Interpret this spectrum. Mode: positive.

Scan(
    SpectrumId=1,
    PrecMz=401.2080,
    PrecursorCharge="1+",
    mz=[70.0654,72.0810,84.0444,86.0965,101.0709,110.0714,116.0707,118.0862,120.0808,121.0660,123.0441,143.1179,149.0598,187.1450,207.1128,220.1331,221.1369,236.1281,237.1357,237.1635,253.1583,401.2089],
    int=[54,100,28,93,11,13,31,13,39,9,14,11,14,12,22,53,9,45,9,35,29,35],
    ion=["C4H8N+","C4H10N+","C4H6NO+","C5H12N+","C4H9N2O+","","C5H10NO2+","C5H12NO2+","C8H10N+","","C7H7O2+","C7H15N2O+","C9H9O2+","C9H19N2O2+","C11H15N2O2+","C13H18NO2+","","C13H18NO3+","","C18H21+","C18H21O+","C22H29N2O5+ (precursor)"]
)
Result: Ion C22H29N2O5+, likely [M+H]+ of C22H28N2O5; structure open. This scan alone may not settle the call. Confidence 0.80. tR 165 s.
Candidates for C22H28N2O5 [M+H]+, with the chance of each: O=C(CCc1ccc(O)cc1)NCCCCNC(=O)CCc1ccc(O)c(O)c1 (in silico) 16%; other 84%

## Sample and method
Organism or sample type: Mus musculus
Instrument: Q-Exactive
Study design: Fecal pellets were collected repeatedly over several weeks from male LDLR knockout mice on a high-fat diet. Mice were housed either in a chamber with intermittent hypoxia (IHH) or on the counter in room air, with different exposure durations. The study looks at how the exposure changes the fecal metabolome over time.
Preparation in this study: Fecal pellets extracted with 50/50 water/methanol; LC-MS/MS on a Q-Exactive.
Sample metadata: medium: high-fat diet; extract: 50/50 water/methanol; material: feces; time: collection 3; dose: 8 weeks; cage: 4; genotype: LDLR knockout; latitude and longitude as deposited: 32.84 N, 117.26 W; setting: On counter; treatment: room air control
Project: Mouse Fecal Metabolites
